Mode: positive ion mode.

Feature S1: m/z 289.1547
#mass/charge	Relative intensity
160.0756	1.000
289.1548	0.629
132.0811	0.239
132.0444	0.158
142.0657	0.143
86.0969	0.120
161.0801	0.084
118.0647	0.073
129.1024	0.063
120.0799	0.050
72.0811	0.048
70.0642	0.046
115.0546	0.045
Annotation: Tentative composition C16H21N2O3+. (p = 0.55). Retention 183 s.
Peaks:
289.1548: precursor
160.0756: C10H10NO+
142.0657: C10H8N+
132.0811: C9H10N+
132.0444: C8H6NO+
129.1024: C6H13N2O+
120.0799: C8H10N+
118.0647: C8H8N+
115.0546: C9H7+
86.0969: C5H12N+
72.0811: C4H10N+
70.0642: C4H8N+

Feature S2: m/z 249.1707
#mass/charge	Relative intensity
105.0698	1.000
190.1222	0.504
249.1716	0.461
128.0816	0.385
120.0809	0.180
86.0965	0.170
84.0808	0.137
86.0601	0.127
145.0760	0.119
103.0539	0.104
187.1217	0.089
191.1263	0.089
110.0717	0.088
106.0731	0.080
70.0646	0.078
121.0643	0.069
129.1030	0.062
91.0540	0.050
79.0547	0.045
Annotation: Tentative formulas, best first: C13H21N4O+ 0.77. If C13H21N4O+: assigned ions: 190.1222 C12H16NO+, 187.1217 C12H15N2+, 145.0760 C9H9N2+, 129.1030 C6H13N2O+, 128.0816 C5H10N3O+, 121.0643 C8H9O+, 120.0809 C8H10N+, 110.0717 C5H8N3+, 105.0698 C8H9+, 103.0539 C8H7+, 91.0540 C7H7+, 86.0965 C5H12N+, 86.0601 C4H8NO+, 84.0808 C5H10N+, 79.0547 C6H7+, 70.0646 C4H8N+. Retention 263 s.

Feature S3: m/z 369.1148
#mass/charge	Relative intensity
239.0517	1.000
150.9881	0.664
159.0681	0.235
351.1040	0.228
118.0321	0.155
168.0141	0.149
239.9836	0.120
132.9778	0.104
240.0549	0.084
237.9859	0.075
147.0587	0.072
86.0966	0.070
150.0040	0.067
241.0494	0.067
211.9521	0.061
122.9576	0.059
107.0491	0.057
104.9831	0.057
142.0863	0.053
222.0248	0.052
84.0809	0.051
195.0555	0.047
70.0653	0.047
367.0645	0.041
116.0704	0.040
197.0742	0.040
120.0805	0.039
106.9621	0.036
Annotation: Tentative formulas, best first: C13H25N2O6S2+ 0.23. Neutral losses: H2O to 351.1040. By mass alone: 142.0863 C7H12NO2+, 107.0491 C7H7O+, 86.0966 C5H12N+, 84.0809 C5H10N+. Retention 283 s.

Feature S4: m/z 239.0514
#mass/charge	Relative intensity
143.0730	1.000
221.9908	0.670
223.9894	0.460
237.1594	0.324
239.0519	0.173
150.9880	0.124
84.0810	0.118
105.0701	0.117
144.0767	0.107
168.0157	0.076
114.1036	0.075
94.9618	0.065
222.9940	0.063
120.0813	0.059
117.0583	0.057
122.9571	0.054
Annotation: No annotation. Retention 284 s.

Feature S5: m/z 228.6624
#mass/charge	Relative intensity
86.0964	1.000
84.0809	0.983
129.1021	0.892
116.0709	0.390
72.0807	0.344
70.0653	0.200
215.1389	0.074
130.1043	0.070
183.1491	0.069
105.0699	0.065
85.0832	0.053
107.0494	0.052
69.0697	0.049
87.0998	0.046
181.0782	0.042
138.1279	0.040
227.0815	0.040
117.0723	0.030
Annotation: No confident match or formula. Retention 286 s.

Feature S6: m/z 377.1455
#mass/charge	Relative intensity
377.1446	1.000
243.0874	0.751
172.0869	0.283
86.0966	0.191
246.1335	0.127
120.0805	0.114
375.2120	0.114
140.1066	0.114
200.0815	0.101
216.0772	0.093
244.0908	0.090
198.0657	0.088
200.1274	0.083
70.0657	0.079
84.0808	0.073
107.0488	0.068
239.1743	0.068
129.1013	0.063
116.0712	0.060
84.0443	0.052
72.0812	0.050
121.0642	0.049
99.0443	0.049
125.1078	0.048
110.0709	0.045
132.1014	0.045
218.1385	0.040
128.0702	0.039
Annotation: Tentatively Riboflavin, Cc1cc2nc3c(=O)[nH]c(=O)nc-3n(CC(O)C(O)C(O)CO)c2cc1C (C17H20N4O6, [M+H]+). Class: Pteridines and derivatives. (p = 0.66). Retention 298 s.
Peaks:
377.1446: precursor
243.0874: C12H11N4O2+
216.0772: C11H10N3O2+
200.0815: C11H10N3O+
198.0657: C11H8N3O+
172.0869: C10H10N3+
140.1066: C8H14NO+
132.1014: C6H14NO2+
129.1013: C6H13N2O+
128.0702: C6H10NO2+
125.1078: C7H13N2+
121.0642: C8H9O+
120.0805: C8H10N+
116.0712: C5H10NO2+
110.0709: C5H8N3+
107.0488: C7H7O+
99.0443: C5H7O2+
86.0966: C5H12N+
84.0808: C5H10N+
84.0443: C4H6NO+
72.0812: C4H10N+
70.0657: C4H8N+
Structure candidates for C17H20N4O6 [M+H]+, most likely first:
Riboflavin, Cc1cc2nc3c(=O)[nH]c(=O)nc-3n(CC(O)C(O)C(O)CO)c2cc1C 0.66
Cc1cc2nc(-c3nnco3)c(=O)n(CC(O)C(O)C(O)CO)c2cc1C 0.11
Cc1cc2nc3[nH]c(=O)n(CC(O)C(O)C(O)CO)c(=O)c3nc2cc1C 0.09
Cc1cccc2c1nc1c(=O)n(C)c(=O)nc-1n2CC(O)C(O)C(O)CO 0.04
something else 0.10

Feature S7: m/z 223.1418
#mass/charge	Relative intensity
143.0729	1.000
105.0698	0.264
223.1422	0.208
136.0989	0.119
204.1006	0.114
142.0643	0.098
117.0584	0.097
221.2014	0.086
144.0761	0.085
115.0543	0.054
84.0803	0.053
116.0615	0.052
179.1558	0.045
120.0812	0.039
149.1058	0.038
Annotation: By mass alone: 84.0803 C5H10N+. Retention 306 s.

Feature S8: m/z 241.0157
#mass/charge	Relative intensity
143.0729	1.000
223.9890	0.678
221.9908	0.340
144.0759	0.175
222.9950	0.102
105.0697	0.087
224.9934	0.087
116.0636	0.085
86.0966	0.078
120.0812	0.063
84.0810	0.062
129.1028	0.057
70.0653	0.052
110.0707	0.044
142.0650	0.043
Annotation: Neutral losses: NH3 to 223.9890. By mass alone: 105.0697 C8H9+. Retention 306 s.

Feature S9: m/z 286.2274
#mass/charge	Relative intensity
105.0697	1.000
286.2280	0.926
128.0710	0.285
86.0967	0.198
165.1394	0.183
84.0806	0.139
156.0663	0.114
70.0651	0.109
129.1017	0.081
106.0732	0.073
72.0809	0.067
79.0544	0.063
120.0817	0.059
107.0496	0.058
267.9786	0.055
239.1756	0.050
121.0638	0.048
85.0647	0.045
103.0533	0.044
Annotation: Tentative formulas, best first: C18H28N3+ 0.20. By mass alone: 105.0697 C8H9+, 86.0967 C5H12N+, 84.0806 C5H10N+, 79.0544 C6H7+, 72.0809 C4H10N+, 70.0651 C4H8N+. Possible markers: 86.0967 (leucine or isoleucine immonium). Retention 307 s.

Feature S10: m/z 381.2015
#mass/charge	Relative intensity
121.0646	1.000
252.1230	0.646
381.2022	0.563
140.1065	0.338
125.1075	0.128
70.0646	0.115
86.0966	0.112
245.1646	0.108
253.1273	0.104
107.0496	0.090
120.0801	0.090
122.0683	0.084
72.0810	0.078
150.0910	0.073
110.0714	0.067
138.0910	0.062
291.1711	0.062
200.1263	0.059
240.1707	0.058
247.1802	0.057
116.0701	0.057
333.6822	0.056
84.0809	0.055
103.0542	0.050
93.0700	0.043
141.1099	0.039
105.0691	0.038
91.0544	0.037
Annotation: Tentative formulas, best first: C19H29N2O6+ 0.61. Top candidate: [M+H]+ of C19H28N2O6. If C19H29N2O6+: assigned ions: 291.1711 C16H23N2O3+, 252.1230 C13H18NO4+, 247.1802 C15H23N2O+, 245.1646 C15H21N2O+, 150.0910 C9H12NO+, 140.1065 C8H14NO+, 138.0910 C8H12NO+, 125.1075 C7H13N2+, 121.0646 C8H9O+, 120.0801 C8H10N+, 116.0701 C5H10NO2+, 107.0496 C7H7O+, 103.0542 C8H7+, 93.0700 C7H9+, 86.0966 C5H12N+, 84.0809 C5H10N+, 72.0810 C4H10N+, 70.0646 C4H8N+. Retention 310 s.

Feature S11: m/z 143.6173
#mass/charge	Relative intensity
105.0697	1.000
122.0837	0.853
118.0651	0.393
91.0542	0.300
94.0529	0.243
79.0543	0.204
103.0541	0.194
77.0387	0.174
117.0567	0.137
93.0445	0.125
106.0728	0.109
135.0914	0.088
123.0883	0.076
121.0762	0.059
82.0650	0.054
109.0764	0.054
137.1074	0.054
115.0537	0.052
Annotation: No confident match or formula. Retention 319 s.

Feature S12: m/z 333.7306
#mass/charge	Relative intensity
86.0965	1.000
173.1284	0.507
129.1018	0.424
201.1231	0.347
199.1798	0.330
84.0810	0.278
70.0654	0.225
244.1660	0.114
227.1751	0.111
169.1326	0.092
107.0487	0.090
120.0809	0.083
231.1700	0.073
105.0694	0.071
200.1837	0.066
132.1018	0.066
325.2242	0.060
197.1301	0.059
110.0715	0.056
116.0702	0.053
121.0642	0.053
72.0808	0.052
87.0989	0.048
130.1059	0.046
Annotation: By mass alone: 132.1018 C6H14NO2+, 120.0809 C8H10N+, 116.0702 C5H10NO2+, 105.0694 C8H9+, 86.0965 C5H12N+, 84.0810 C5H10N+, 72.0808 C4H10N+, 70.0654 C4H8N+. Possible markers: 86.0965 (leucine or isoleucine immonium), 84.0810 (lysine or pipecolate immonium), 70.0654 (proline immonium). Retention 320 s.

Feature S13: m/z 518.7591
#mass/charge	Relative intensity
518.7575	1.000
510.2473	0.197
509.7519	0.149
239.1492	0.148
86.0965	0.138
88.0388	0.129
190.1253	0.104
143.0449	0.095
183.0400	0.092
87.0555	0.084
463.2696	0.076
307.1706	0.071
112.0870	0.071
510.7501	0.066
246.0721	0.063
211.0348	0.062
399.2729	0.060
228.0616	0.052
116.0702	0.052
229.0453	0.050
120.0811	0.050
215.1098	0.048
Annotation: By mass alone: 143.0449 C5H7N2O3+, 120.0811 C8H10N+, 116.0702 C5H10NO2+, 88.0388 C3H6NO2+, 87.0555 C3H7N2O+, 86.0965 C5H12N+. Possible markers: 120.0811 (phenylalanine immonium), 86.0965 (leucine or isoleucine immonium). Retention 322 s.

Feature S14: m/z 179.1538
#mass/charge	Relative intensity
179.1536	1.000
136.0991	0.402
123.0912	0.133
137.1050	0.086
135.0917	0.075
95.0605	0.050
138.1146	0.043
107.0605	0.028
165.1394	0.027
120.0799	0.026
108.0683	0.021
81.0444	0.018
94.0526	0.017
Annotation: Ion C11H19N2+, likely [M+H]+ of C11H18N2; structure open. (p = 0.77). Retention 329 s.
Peaks:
179.1536: precursor
165.1394: C10H17N2+ (loss of CH2)
136.0991: C8H12N2+•
135.0917: C8H11N2+ (loss of C3H8)
123.0912: C7H11N2+ (loss of C4H8)
120.0799: C8H10N+ (loss of C3H9N)
107.0605: C6H7N2+ (loss of C5H12)
95.0605: C5H7N2+ (loss of C6H12)
81.0444: C4H5N2+ (loss of C7H14)

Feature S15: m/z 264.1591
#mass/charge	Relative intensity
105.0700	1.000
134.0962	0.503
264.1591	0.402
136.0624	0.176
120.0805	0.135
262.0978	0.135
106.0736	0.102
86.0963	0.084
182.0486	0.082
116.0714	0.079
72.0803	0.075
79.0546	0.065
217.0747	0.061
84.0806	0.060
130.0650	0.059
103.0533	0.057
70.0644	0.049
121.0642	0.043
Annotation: Ion C15H22NO3+, likely [M+H]+ of C15H21NO3; structure open. (p = 0.84). Retention 333 s.
Peaks:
264.1591: precursor
134.0962: C9H12N+
130.0650: C9H8N+
121.0642: C8H9O+
120.0805: C8H10N+
116.0714: C5H10NO2+
105.0700: C8H9+
103.0533: C8H7+
86.0963: C5H12N+
84.0806: C5H10N+
79.0546: C6H7+
72.0803: C4H10N+
70.0644: C4H8N+

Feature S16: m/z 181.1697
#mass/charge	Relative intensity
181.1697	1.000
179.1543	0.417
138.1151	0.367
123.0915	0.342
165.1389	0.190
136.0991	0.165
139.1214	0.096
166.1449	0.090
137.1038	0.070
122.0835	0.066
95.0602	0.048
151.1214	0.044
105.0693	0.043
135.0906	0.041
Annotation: Ion C11H21N2+, likely [M+H]+ of C11H20N2; structure open. Retention 333 s.

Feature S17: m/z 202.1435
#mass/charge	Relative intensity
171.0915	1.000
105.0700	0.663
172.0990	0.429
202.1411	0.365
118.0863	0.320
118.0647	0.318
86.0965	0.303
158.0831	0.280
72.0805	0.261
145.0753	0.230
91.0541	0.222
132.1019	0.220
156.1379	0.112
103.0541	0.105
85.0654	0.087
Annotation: Ion C10H20NO3+, likely [M+H]+ of C10H19NO3; structure open. Class: Carboxylic acids and derivatives. (p = 0.95). Retention 337 s.
Peaks:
202.1411: precursor
156.1379: C9H18NO+ (loss of CH2O2)
132.1019: C6H14NO2+ (loss of C4H6O)
118.0863: C5H12NO2+ (loss of C5H8O)
118.0647: C8H8N+ (loss of C2H12O3)
105.0700: C8H9+ (loss of C2H11NO3)
103.0541: C8H7+ (loss of C2H13NO3)
91.0541: C7H7+
86.0965: C5H12N+
85.0654: C5H9O+
72.0805: C4H10N+

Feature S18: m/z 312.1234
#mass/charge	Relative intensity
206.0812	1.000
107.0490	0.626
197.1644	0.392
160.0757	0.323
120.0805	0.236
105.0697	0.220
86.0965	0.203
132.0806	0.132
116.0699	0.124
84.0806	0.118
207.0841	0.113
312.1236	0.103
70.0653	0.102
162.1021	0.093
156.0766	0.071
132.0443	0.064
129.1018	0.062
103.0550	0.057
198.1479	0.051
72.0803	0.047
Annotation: By mass alone: 162.1021 C9H12N3+, 156.0766 C6H10N3O2+, 132.0806 C9H10N+, 120.0805 C8H10N+, 116.0699 C5H10NO2+, 107.0490 C7H7O+, 105.0697 C8H9+, 86.0965 C5H12N+, 84.0806 C5H10N+, 70.0653 C4H8N+. Possible markers: 120.0805 (phenylalanine immonium), 86.0965 (leucine or isoleucine immonium). Retention 338 s.

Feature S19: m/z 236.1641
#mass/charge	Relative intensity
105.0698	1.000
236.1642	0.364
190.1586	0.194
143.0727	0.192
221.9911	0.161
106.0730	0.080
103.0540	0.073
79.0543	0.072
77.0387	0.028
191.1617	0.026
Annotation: Tentatively 4-methyl-2-(2-phenylethylamino)pentanoic acid, CC(C)CC(NCCc1ccccc1)C(=O)O or a related isomer (C14H21NO2, [M+H]+). Class: Carboxylic acids and derivatives. (p = 0.65). Retention 340 s.
Peaks:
236.1642: precursor
190.1586: C13H20N+ (loss of CH2O2)
105.0698: C8H9+
103.0540: C8H7+
79.0543: C6H7+
Structure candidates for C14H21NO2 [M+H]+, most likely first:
4-methyl-2-(2-phenylethylamino)pentanoic acid, CC(C)CC(NCCc1ccccc1)C(=O)O 0.37
something else 0.63

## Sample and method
Sample origin: Pseudoalteromonas
Mass spectrometer: impact II
Study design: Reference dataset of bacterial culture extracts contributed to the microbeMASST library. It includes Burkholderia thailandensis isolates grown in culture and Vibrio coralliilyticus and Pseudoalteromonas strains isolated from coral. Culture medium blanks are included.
Material: bacterial culture from coral isolate
Extract: fresh (wet) material
Keywords: microbeMAAST, Burkholderia, Virbrio
Accession: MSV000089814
